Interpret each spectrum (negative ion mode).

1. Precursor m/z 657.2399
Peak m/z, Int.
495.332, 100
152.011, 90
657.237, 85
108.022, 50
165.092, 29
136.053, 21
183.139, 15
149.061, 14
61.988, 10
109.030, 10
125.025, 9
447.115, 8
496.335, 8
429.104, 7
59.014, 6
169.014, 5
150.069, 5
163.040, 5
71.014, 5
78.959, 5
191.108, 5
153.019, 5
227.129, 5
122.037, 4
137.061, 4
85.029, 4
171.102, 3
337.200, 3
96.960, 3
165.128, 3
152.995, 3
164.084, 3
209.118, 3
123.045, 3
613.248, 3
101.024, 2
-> Best ion formula, uncertain: C30H41O16-. (p = 0.79). CE 27.5.
Annotated peaks: m/z 59.014 C2H3O2-; m/z 71.014 C3H3O2-; m/z 108.022 C6H4O2-•; m/z 109.030 C6H5O2-; m/z 125.025 C6H5O3-; m/z 136.053 C8H8O2-•; m/z 137.061 C8H9O2-; m/z 149.061 C9H9O2-; m/z 152.011 C7H4O4-•; m/z 153.019 C7H5O4-; m/z 163.040 C9H7O3-; m/z 165.092 C10H13O2-; m/z 169.014 C7H5O5-; m/z 183.139 C11H19O2-; m/z 191.108 C12H15O2-; m/z 227.129 C12H19O4-; m/z 429.104 C18H21O12-; m/z 447.115 C18H23O13-; m/z 657.237 C30H41O16- (precursor)

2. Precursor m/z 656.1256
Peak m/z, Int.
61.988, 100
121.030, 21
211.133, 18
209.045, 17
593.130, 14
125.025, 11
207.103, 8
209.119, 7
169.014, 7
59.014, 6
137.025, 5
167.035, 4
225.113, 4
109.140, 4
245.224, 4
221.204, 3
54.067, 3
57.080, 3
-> Fragments with one fitting formula: 125.025 C6H5O3-, 59.014 C2H3O2-. CE 27.5.

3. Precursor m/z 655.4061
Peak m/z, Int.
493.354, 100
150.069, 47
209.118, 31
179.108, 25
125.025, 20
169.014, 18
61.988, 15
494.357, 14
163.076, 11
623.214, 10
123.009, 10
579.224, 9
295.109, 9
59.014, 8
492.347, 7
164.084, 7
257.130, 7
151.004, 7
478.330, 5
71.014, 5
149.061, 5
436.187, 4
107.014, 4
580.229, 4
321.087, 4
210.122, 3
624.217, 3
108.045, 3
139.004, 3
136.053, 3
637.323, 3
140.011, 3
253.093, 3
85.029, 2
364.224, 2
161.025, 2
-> Precursor loses C6H10O5 to 493.354. Fragments with one fitting formula: 125.025 C6H5O3-, 59.014 C2H3O2-. CE 27.5.

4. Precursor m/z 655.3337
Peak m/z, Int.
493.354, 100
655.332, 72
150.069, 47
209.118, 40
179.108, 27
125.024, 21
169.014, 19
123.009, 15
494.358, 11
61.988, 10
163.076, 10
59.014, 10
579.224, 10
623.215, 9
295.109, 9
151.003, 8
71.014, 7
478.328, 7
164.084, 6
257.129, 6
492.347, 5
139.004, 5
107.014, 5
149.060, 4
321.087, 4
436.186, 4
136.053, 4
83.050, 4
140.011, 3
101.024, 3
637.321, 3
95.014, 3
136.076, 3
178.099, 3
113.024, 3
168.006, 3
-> Best ion formula, uncertain: C33H51O13-. (p = 0.82). CE 27.5.
Annotated peaks: m/z 59.014 C2H3O2-; m/z 71.014 C3H3O2-; m/z 125.024 C6H5O3-; m/z 149.060 C9H9O2-; m/z 150.069 C9H10O2-•; m/z 163.076 C10H11O2-; m/z 169.014 C7H5O5-; m/z 179.108 C11H15O2-; m/z 209.118 C12H17O3-; m/z 493.354 C29H49O6-; m/z 655.332 C33H51O13- (precursor)

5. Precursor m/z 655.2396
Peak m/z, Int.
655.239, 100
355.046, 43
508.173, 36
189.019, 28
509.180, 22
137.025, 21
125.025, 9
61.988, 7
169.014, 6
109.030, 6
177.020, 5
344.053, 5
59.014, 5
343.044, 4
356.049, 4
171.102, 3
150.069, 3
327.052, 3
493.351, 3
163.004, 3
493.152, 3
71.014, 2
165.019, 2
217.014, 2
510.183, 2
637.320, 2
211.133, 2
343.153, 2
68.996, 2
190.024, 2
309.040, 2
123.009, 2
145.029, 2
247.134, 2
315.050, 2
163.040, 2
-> Best ion formula, uncertain: C34H39O13-. (p = 0.57). CE 27.5.
Annotated peaks: m/z 59.014 C2H3O2-; m/z 71.014 C3H3O2-; m/z 109.030 C6H5O2-; m/z 125.025 C6H5O3-; m/z 137.025 C7H5O3-; m/z 145.029 C9H5O2-; m/z 163.040 C9H7O3-; m/z 165.019 C8H5O4-; m/z 169.014 C7H5O5-; m/z 171.102 C9H15O3-; m/z 177.020 C9H5O4-; m/z 211.133 C12H19O3-; m/z 247.134 C15H19O3-; m/z 309.040 C17H9O6-; m/z 327.052 C17H11O7-; m/z 355.046 C18H11O8-; m/z 493.152 C27H25O9-; m/z 508.173 C28H28O9-•; m/z 655.239 C34H39O13- (precursor)

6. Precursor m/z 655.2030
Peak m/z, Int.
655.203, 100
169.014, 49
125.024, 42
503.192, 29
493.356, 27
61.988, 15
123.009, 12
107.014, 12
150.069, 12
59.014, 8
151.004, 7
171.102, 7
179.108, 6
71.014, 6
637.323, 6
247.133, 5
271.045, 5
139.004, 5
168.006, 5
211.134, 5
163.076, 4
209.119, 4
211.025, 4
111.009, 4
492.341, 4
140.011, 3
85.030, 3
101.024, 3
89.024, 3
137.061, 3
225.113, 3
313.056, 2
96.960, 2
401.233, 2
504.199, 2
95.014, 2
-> Best ion formula, uncertain: C33H35O14-. (p = 0.59). CE 27.5.
Annotated peaks: m/z 59.014 C2H3O2-; m/z 71.014 C3H3O2-; m/z 85.030 C4H5O2-; m/z 89.024 C3H5O3-; m/z 95.014 C5H3O2-; m/z 101.024 C4H5O3-; m/z 111.009 C5H3O3-; m/z 125.024 C6H5O3-; m/z 137.061 C8H9O2-; m/z 150.069 C9H10O2-•; m/z 163.076 C10H11O2-; m/z 168.006 C7H4O5-•; m/z 169.014 C7H5O5-; m/z 171.102 C9H15O3-; m/z 179.108 C11H15O2-; m/z 209.119 C12H17O3-; m/z 211.025 C9H7O6-; m/z 211.134 C12H19O3-; m/z 225.113 C12H17O4-; m/z 247.133 C15H19O3-; m/z 313.056 C13H13O9-; m/z 503.192 C26H31O10-; m/z 655.203 C33H35O14- (precursor)

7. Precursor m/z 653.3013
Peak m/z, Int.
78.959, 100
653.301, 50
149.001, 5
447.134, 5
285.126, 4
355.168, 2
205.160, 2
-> Best ion formula, uncertain: C33H51O9P2-. (p = 0.64). CE 27.5.
Annotated peaks: m/z 78.959 O3P-; m/z 149.001 C4H6O4P-; m/z 285.126 C14H22O4P-; m/z 447.134 C19H29O8P2-; m/z 653.301 C33H51O9P2- (precursor)

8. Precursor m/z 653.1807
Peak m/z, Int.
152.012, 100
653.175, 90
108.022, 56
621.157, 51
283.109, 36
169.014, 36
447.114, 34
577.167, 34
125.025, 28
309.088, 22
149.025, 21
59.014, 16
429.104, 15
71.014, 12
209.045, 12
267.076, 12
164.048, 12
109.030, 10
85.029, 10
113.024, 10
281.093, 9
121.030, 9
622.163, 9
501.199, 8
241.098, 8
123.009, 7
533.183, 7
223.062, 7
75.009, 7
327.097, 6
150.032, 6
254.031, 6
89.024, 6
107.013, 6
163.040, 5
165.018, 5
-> Fragments with one fitting formula: 150.032 C6H4N3O2-, 125.025 C6H5O3-, 113.024 C5H5O3-, 109.030 C6H5O2-, 89.024 C3H5O3-, 85.029 C4H5O2-, 75.009 C2H3O3-, 71.014 C3H3O2-, 59.014 C2H3O2-. CE 27.5.

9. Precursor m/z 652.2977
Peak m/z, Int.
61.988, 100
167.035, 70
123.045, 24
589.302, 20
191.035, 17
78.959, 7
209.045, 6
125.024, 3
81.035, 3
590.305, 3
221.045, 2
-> Formula candidates: C32H46NO13-, score 0.88. If C32H46NO13-: peaks explained: 209.045 C10H9O5-, 191.035 C10H7O4-, 167.035 C8H7O4-, 123.045 C7H7O2-. CE 27.5.

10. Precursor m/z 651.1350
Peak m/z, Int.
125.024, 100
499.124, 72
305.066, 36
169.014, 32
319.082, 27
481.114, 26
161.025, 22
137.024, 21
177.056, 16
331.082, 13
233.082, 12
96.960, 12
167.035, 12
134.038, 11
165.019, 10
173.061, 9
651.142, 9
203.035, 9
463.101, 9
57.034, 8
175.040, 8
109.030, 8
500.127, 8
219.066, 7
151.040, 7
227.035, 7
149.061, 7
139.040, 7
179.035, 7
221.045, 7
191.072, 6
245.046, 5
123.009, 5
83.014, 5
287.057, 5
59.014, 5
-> Best ion formula, uncertain: C32H27O15-. (p = 0.65). CE 27.5.
Annotated peaks: m/z 57.034 C3H5O-; m/z 59.014 C2H3O2-; m/z 83.014 C4H3O2-; m/z 109.030 C6H5O2-; m/z 125.024 C6H5O3-; m/z 134.038 C8H6O2-•; m/z 137.024 C7H5O3-; m/z 139.040 C7H7O3-; m/z 149.061 C9H9O2-; m/z 151.040 C8H7O3-; m/z 161.025 C9H5O3-; m/z 165.019 C8H5O4-; m/z 167.035 C8H7O4-; m/z 169.014 C7H5O5-; m/z 173.061 C11H9O2-; m/z 175.040 C10H7O3-; m/z 177.056 C10H9O3-; m/z 179.035 C9H7O4-; m/z 191.072 C11H11O3-; m/z 203.035 C11H7O4-; m/z 219.066 C12H11O4-; m/z 221.045 C11H9O5-; m/z 227.035 C13H7O4-; m/z 233.082 C13H13O4-; m/z 245.046 C13H9O5-; m/z 287.057 C15H11O6-; m/z 305.066 C15H13O7-; m/z 319.082 C16H15O7-; m/z 331.082 C17H15O7-; m/z 481.114 C25H21O10-; m/z 499.124 C25H23O11-; m/z 651.142 C32H27O15- (precursor)

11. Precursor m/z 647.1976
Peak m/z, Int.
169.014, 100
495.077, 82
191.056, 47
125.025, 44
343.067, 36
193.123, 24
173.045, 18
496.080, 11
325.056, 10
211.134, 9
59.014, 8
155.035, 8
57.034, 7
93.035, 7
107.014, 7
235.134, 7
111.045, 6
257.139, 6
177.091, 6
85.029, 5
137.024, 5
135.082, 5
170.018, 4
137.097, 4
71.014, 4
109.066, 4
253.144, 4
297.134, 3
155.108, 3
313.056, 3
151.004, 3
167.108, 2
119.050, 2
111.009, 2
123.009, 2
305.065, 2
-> Best ion formula, uncertain: C31H35O15-. (p = 0.79). CE 27.5.
Annotated peaks: m/z 57.034 C3H5O-; m/z 59.014 C2H3O2-; m/z 71.014 C3H3O2-; m/z 85.029 C4H5O2-; m/z 93.035 C6H5O-; m/z 109.066 C7H9O-; m/z 111.045 C6H7O2-; m/z 125.025 C6H5O3-; m/z 135.082 C9H11O-; m/z 137.024 C7H5O3-; m/z 137.097 C9H13O-; m/z 155.035 C7H7O4-; m/z 169.014 C7H5O5-; m/z 173.045 C7H9O5-; m/z 191.056 C7H11O6-; m/z 193.123 C12H17O2-; m/z 211.134 C12H19O3-; m/z 235.134 C14H19O3-; m/z 343.067 C14H15O10-; m/z 495.077 C21H19O14-

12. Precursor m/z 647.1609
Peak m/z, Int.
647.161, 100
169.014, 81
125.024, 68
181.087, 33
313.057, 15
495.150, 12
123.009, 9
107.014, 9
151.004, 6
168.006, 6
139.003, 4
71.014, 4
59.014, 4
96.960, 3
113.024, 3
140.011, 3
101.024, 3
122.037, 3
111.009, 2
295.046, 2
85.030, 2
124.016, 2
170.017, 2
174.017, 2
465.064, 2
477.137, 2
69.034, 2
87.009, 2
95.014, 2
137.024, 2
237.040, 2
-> Best ion formula, uncertain: C30H31O16-. (p = 0.68). CE 27.5.
Annotated peaks: m/z 59.014 C2H3O2-; m/z 71.014 C3H3O2-; m/z 125.024 C6H5O3-; m/z 169.014 C7H5O5-; m/z 181.087 C10H13O3-; m/z 313.057 C13H13O9-; m/z 647.161 C30H31O16- (precursor)

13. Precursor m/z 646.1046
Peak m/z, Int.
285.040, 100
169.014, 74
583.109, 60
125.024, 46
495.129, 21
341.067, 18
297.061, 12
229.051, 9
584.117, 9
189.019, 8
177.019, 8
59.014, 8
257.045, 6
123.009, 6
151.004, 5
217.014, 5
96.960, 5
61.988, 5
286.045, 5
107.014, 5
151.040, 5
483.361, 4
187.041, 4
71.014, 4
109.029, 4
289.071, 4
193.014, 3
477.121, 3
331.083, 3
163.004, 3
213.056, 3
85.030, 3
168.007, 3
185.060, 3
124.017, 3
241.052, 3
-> Fragments with one fitting formula: 125.024 C6H5O3-, 59.014 C2H3O2-. CE 27.5.

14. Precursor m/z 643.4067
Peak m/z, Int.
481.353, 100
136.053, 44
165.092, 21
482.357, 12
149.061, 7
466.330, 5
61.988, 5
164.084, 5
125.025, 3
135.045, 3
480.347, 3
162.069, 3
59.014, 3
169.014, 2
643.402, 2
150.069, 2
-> Best ion formula, uncertain: C34H59O11-. (p = 0.51). CE 27.5.
Annotated peaks: m/z 136.053 C8H8O2-•; m/z 149.061 C9H9O2-; m/z 165.092 C10H13O2-; m/z 481.353 C28H49O6-; m/z 643.402 C34H59O11- (precursor)

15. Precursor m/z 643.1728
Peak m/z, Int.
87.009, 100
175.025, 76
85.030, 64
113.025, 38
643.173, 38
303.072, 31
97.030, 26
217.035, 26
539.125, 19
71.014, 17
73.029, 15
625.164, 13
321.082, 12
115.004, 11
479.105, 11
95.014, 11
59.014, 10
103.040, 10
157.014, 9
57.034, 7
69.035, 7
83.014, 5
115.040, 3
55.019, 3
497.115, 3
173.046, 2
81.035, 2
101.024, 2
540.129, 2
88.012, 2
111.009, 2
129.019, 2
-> Tentatively CC1OC(O)C(OC2OC(C(=O)O)C(OC3OC(C)C(O)C(O)C3OC3OC(C(=O)O)=CC(O)C3O)C(O)C2O)C(O)C1O or a related isomer (C24H36O20, [M-H]-). Class: Organooxygen compounds. (p = 0.52). CE 27.5.
Ranked candidates for C24H36O20 [M-H]-: CC1OC(O)C(OC2OC(C(=O)O)C(OC3OC(C)C(O)C(O)C3OC3OC(C(=O)O)=CC(O)C3O)C(O)C2O)C(O)C1O 0.34; none of these 0.66
Annotated peaks: m/z 57.034 C3H5O-; m/z 59.014 C2H3O2-; m/z 69.035 C4H5O-; m/z 71.014 C3H3O2-; m/z 73.029 C3H5O2-; m/z 83.014 C4H3O2-; m/z 85.030 C4H5O2-; m/z 87.009 C3H3O3-; m/z 95.014 C5H3O2-; m/z 97.030 C5H5O2-; m/z 103.040 C4H7O3-; m/z 113.025 C5H5O3-; m/z 115.004 C4H3O4-; m/z 157.014 C6H5O5-; m/z 175.025 C6H7O6-; m/z 217.035 C8H9O7-; m/z 303.072 C12H15O9-; m/z 321.082 C12H17O10-; m/z 479.105 C18H23O15-; m/z 539.125 C20H27O17-; m/z 625.164 C24H33O19- loss of H2O; m/z 643.173 C24H35O20- (precursor)

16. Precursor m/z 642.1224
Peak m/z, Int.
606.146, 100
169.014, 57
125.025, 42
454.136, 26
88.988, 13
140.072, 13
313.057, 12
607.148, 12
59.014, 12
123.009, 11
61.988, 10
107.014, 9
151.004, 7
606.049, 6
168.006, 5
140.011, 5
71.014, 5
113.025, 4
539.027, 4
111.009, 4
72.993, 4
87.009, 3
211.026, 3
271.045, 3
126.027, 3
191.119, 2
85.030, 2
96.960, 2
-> Precursor loses HCl to 606.146. Fragments with one fitting formula: 140.072 C7H10NO2-, 125.025 C6H5O3-, 59.014 C2H3O2-. CE 27.5.

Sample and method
Organism listed for the study: Calliandra haematocephala
Mass spectrometer: Q Exactive
Dataset: Reference metabolome of Calliandra haematocephala, several tissues, redundant spectra removed
